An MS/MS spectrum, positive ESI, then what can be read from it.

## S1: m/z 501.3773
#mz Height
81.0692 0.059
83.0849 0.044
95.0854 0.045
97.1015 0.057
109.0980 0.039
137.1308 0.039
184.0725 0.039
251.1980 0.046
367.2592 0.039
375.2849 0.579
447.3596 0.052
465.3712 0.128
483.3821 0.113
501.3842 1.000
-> Low-mass fragments fit 97.1015 C7H13+, 95.0854 C7H11+, 83.0849 C6H11+.

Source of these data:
Source: Homo sapiens
Mass spectrometer: 6545 Q-TOF LC/MS
Study design: The study tests how chromatographic conditions affect compound identification in untargeted metabolomics of human samples. HILIC and reversed-phase LC were compared while varying injection volume, sample dilution, gradient length and iterative acquisition.
Dataset: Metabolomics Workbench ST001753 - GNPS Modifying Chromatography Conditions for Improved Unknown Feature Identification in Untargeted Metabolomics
Keywords: GNPS
